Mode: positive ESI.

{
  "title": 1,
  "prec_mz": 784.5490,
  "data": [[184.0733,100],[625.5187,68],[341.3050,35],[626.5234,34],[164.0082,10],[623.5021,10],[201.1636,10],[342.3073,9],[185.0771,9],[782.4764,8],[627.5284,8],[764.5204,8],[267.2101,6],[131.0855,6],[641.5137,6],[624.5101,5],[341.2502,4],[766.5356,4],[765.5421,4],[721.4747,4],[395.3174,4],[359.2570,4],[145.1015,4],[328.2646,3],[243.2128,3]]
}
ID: Best ion formula, uncertain: C43H79NO9P+. It comes off at 612 s.
Peak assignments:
- 766.5356 C43H77NO8P+
- 624.5101 C37H71NO4P+
- 341.3050 C21H41O3+
- 267.2101 C20H27+
- 201.1636 C15H21+
- 184.0733 C5H15NO4P+
- 131.0855 C10H11+

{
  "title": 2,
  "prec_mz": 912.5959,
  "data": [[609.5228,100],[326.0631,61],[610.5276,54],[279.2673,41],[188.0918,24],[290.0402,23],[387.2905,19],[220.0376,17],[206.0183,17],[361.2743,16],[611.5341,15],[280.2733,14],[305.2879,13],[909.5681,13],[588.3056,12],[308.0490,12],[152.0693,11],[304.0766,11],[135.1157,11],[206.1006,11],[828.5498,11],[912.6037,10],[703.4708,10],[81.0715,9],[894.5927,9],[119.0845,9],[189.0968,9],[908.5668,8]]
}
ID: No formula scored well. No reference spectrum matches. It comes off at 652 s.

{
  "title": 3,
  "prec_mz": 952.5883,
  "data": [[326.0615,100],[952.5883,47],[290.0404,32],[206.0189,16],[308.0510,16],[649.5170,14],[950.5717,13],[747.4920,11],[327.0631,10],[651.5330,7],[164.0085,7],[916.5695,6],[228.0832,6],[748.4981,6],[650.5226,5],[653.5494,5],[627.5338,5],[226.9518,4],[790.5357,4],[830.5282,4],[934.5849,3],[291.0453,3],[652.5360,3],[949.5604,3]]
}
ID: Tentatively CCCCCC=CCC=CCC=CCC=CCCCCCC(=O)OC(COC(=O)CCCCCCCCCCCCCCC)COP(=O)(O)OCCNCC1(O)OCC(O)C(O)C1O or a related isomer (C49H88NO13P, [M+Na]+). Class: Glycerophospholipids. It comes off at 790 s.
Peak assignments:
- 952.5883 C49H88NNaO13P+ precursor
- 790.5357 C43H78NNaO8P+
- 747.4920 C41H73NaO8P+
- 326.0615 C8H18NNaO9P+
- 308.0510 C8H16NNaO8P+
- 290.0404 C8H14NNaO7P+
- 228.0832 C8H15NNaO5+
- 206.0189 C4H10NNaO5P+
- 164.0085 C2H8NNaO4P+

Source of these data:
Source given for the study: food metagenome
Acquired on: maXis
Preparation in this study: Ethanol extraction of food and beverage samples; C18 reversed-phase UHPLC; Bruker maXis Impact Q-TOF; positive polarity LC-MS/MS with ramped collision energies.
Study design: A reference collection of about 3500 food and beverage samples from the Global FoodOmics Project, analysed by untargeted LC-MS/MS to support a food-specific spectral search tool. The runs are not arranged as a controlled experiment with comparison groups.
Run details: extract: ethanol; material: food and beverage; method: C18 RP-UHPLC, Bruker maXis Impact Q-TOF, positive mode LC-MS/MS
Title: Global Foodomics dataset 3500
Tags: food
Repository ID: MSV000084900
